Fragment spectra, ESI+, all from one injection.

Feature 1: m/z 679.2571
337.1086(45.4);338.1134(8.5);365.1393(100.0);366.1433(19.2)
Candidate ion formulas, none certain: C33H43O15+ (100% of fragment height). RT = 2.3 min

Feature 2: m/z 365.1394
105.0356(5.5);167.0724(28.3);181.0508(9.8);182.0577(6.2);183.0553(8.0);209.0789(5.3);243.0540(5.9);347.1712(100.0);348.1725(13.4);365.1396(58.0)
Best ion formula, uncertain: C20H22NaO5+. Another ion of the same compound would help confirm this. RT = 2.3 min

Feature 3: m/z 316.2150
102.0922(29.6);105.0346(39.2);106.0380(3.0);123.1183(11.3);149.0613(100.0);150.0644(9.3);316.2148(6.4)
C16H30NO5+; most likely C16H29NO5 as [M+H]+. No structure assigned. This scan alone may not settle the call. Confidence 0.77. RT = 2.4 min.
Peak formulas, by exact mass: 102.0922 C5H12NO+ | 105.0346 C7H5O+ | 123.1183 C9H15+ | 149.0613 C9H9O2+ | 316.2148 precursor
Structure candidates for C16H29NO5 [M+H]+, most likely first: COC(=O)CCC(=O)OCCN1C(C)(C)CC(O)CC1(C)C 9% | CC1(C)CC(OC(=O)CCCC(=O)O)CC(C)(C)N1CCO (in silico) 3% | something else 88%

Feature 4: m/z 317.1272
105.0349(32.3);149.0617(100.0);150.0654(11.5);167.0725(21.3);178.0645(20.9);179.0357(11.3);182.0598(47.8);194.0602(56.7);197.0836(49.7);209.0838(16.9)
Tentatively Diethylene glycol dibenzoate, O=C(OCCOCCOC(=O)c1ccccc1)c1ccccc1 (C18H18O5, [M+H]+). The selected precursor is its M+2 isotope peak. Confidence 0.52. RT = 2.5 min

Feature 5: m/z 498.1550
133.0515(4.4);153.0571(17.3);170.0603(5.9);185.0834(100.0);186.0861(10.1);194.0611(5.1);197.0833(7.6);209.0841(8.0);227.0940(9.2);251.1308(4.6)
Best ion formula, uncertain: C19H29N3NaO9S+. Another ion of the same compound would help confirm this. Confidence 0.83. RT = 2.5 min.
Peak formulas, by exact mass: 133.0515 C5H9O4+ | 185.0834 C9H13O4+

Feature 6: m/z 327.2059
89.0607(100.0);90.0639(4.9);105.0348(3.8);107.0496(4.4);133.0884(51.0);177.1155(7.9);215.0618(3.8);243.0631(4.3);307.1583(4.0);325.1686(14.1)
[M+H]+ of C14H30O8, probably heptaethylene glycol, OCCOCCOCCOCCOCCOCCOCCO. Class: Organooxygen compounds. This scan alone may not settle the call. Confidence 0.87. RT = 2.6 min.
Peak formulas, by exact mass: 89.0607 C4H9O2+ from *CCOCCO | 107.0496 C7H7O+ | 133.0884 C6H13O3+ from *CCOCCOCCO
Structure candidates for C14H30O8 [M+H]+, most likely first: heptaethylene glycol, OCCOCCOCCOCCOCCOCCOCCO 87% | something else 13%

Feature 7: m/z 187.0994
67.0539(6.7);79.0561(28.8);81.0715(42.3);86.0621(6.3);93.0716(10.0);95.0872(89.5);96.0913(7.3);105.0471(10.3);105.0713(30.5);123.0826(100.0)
Losses from the precursor: CH2O2 + H2O to 123.0826. Fragments with one fitting formula: 123.0826 C8H11O+, 95.0872 C7H11+, 93.0716 C7H9+, 81.0715 C6H9+, 79.0561 C6H7+. RT = 2.6 min

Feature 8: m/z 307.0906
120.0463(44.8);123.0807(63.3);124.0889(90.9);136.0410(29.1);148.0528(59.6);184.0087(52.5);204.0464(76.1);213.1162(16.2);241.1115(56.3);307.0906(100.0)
[M+H]+ of C13H14N4O3S, probably Cc1cc(C)nc(NS(=O)(=O)c2ccc(NC=O)cc2)n1. Class: Benzene and substituted derivatives. Confidence 0.72. RT = 2.6 min.
Peak formulas, by exact mass: 120.0463 C7H6NO+ from *c1ccc(NC=O)cc1 | 123.0807 C8H11O+ | 136.0410 C7H6NO2+ | 184.0087 C7H6NO3S+ from *S(=O)(=O)c1ccc(NC=O)cc1 | 213.1162 C12H13N4+ (loss of CH2O3S) | 241.1115 C13H13N4O+ (loss of H2O2S) | 307.0906 precursor
Structure candidates for C13H14N4O3S [M+H]+, most likely first: Cc1cc(C)nc(NS(=O)(=O)c2ccc(NC=O)cc2)n1 72% | something else 28%

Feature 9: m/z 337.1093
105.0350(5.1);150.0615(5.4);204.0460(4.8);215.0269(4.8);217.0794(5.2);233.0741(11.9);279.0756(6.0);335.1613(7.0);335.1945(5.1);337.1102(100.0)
Best ion formula, uncertain: C18H18NaO5+. This scan alone may not settle the call. RT = 2.7 min

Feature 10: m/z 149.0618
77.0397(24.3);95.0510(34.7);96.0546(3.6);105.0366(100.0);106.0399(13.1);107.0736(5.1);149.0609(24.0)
Candidate ion formulas, none certain: C6H13O2S+ (69% of fragment height). RT = 2.7 min

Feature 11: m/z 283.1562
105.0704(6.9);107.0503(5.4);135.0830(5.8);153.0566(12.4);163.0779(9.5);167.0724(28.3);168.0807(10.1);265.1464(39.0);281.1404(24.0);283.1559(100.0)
Best ion formula, uncertain: C15H23O5+. Confidence 0.76. RT = 2.8 min.
Peak formulas, by exact mass: 105.0704 C8H9+ | 107.0503 C7H7O+ | 153.0566 C8H9O3+ | 163.0779 C10H11O2+ | 167.0724 C9H11O3+ | 265.1464 C15H21O4+ (loss of H2O) | 283.1559 precursor

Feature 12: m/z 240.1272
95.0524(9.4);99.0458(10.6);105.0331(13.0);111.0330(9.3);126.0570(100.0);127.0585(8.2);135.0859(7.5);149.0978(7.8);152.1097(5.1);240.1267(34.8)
Candidate ion formulas, none certain: C9H22NO4S+ (68% of fragment height). RT = 2.8 min

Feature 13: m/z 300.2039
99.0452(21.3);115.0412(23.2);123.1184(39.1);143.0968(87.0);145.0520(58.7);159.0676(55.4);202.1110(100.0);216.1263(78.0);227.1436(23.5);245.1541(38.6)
Fragments with one fitting formula: 123.1184 C9H15+. RT = 2.9 min

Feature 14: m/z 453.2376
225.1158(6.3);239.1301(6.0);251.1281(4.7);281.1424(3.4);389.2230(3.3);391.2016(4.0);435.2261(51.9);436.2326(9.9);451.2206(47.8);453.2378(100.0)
C19H34N4NaO7+; most likely C19H34N4O7 as [M+Na]+. No structure assigned. Another ion of the same compound would help confirm this. Confidence 0.79. RT = 2.9 min.
Peak formulas, by exact mass: 225.1158 C13H13N4+ | 435.2261 C19H32N4NaO6+ (loss of H2O) | 453.2378 precursor

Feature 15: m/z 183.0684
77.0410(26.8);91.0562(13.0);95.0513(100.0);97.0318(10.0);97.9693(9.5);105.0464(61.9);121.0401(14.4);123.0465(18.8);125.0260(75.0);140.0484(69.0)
Losses from the precursor: C2H4O2 to 123.0465. Fragments with one fitting formula: 95.0513 C6H7O+. RT = 2.9 min

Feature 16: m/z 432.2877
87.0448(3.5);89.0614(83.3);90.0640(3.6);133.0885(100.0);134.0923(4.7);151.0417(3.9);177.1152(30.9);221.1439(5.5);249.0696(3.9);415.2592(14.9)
Best ion formula, uncertain: C24H38N3O4+. This scan alone may not settle the call. Confidence 0.75. RT = 3.0 min.
Peak formulas, by exact mass: 415.2592 C24H35N2O4+ (loss of NH3)

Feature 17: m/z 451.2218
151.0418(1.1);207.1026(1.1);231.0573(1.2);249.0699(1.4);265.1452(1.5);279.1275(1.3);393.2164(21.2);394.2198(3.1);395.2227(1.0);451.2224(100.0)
Best ion formula, uncertain: C24H32N2NaO5+. Confidence 0.54. RT = 3.0 min.
Peak formulas, by exact mass: 207.1026 C12H15O3+ | 451.2224 precursor
Structure candidates for C24H32N2O5 [M+Na]+, most likely first: Bedoradrine, CN(C)C(=O)COc1ccc2c(c1)CC(NCC(O)c1ccc(O)c(CCO)c1)CC2 10% | something else 90%

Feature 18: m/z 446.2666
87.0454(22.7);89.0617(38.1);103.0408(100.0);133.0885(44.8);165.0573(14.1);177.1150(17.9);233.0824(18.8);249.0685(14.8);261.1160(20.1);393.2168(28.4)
Fragments with one fitting formula: 89.0617 C4H9O2+, 87.0454 C4H7O2+. Often a marker: 89.0617 (polyethylene glycol unit); isomers are possible. RT = 3.0 min

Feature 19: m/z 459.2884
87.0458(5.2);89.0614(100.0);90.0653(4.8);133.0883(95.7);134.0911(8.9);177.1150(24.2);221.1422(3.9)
Fragments with one fitting formula: 89.0614 C4H9O2+, 87.0458 C4H7O2+. Often a marker: 89.0614 (polyethylene glycol unit); isomers are possible. RT = 3.1 min

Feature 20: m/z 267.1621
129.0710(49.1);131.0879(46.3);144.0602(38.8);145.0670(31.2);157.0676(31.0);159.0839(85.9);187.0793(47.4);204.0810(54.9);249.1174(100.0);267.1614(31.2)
Best ion formula, uncertain: C15H23O4+. This scan alone may not settle the call. Some main peaks are unassigned, so the spectrum may be mixed. RT = 3.1 min

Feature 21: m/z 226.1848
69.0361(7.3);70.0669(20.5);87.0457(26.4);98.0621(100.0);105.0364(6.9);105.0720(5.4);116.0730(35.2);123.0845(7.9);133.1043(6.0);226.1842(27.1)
Fragments with one fitting formula: 116.0730 C5H10NO2+, 98.0621 C5H8NO+. RT = 3.2 min

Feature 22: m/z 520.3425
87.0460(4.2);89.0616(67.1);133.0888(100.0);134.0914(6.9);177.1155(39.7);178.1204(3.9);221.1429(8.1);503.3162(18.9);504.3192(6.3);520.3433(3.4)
Losses from the precursor: NH3 to 503.3162. Fragments with one fitting formula: 89.0616 C4H9O2+. Often a marker: 89.0616 (polyethylene glycol unit); isomers are possible. Candidate ion formulas, none certain: C25H50N3O6S+ (94% of fragment height). RT = 3.2 min

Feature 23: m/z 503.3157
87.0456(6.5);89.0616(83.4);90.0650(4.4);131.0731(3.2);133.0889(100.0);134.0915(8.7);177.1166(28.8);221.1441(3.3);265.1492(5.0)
Fragments with one fitting formula: 89.0616 C4H9O2+, 87.0456 C4H7O2+. Often a marker: 89.0616 (polyethylene glycol unit); isomers are possible. RT = 3.2 min

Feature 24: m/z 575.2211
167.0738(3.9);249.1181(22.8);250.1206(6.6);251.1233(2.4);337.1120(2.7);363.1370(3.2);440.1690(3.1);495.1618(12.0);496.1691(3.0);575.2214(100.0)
Best ion formula, uncertain: C31H36NaO9+. This scan alone may not settle the call. RT = 3.3 min

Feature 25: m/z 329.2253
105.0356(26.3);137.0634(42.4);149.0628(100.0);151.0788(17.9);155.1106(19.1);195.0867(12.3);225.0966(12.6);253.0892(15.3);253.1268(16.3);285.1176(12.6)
Candidate ion formulas, none certain: C17H33N2O2S+ (55% of fragment height). RT = 3.3 min

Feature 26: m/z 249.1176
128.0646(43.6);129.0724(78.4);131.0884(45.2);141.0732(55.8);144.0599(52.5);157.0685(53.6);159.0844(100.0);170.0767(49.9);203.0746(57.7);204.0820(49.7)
Losses from the precursor: C2H6O to 203.0746. Candidate ion formulas, none certain: C11H21O4S+ (96% of fragment height). RT = 3.3 min

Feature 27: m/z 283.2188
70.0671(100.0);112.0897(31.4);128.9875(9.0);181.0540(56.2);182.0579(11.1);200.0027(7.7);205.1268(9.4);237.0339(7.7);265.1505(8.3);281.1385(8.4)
Fragments with one fitting formula: 70.0671 C4H8N+. Often a marker: 70.0671 (proline immonium); isomers are possible. RT = 3.3 min

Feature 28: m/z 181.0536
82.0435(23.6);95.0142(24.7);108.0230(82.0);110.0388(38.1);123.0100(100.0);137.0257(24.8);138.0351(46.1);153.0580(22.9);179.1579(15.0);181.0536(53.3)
Probably not a sample metabolite as such: calcium adduct ion, CaC8H13O2+. Confidence 0.55. RT = 3.3 min

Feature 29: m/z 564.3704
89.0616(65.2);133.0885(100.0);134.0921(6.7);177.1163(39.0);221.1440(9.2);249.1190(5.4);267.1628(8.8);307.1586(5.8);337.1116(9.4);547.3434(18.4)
Best ion formula, uncertain: C28H54NO10+. This spectrum alone may not be enough to confirm it. Confidence 0.61. RT = 3.3 min.
Peak formulas, by exact mass: 89.0616 C4H9O2+ | 337.1116 C13H21O10+

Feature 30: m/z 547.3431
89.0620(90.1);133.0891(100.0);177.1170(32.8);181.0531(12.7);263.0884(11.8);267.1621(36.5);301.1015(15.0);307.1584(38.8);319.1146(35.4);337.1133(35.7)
Fragments with one fitting formula: 89.0620 C4H9O2+. Often a marker: 89.0620 (polyethylene glycol unit); isomers are possible. RT = 3.3 min

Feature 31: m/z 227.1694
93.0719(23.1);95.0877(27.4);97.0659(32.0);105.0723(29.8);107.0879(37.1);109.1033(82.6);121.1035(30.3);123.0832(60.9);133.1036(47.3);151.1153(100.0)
Not annotated. RT = 3.3 min

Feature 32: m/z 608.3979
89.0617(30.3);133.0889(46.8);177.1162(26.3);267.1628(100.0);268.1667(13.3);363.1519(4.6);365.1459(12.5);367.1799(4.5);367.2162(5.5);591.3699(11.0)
Losses from the precursor: NH3 to 591.3699. Fragments with one fitting formula: 89.0617 C4H9O2+. Often a marker: 89.0617 (polyethylene glycol unit); isomers are possible. RT = 3.4 min

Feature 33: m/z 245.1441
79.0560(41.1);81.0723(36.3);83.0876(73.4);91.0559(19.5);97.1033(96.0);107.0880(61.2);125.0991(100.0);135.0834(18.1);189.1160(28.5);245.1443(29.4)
Fragments with one fitting formula: 97.1033 C7H13+, 83.0876 C6H11+, 79.0560 C6H7+. RT = 3.4 min

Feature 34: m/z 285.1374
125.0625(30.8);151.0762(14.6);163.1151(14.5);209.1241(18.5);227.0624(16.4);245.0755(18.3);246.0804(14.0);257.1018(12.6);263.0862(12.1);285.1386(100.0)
Unknown. RT = 3.4 min

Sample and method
Sample origin: Homo sapiens
Instrument: maXis
Preparation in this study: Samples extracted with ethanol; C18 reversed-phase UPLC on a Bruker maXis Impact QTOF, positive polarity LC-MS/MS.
Method: C18 RP-UPLC maXis Impact positive mode
Clinical group: healthy late preterm infant
Material: oral cavity swab
Repository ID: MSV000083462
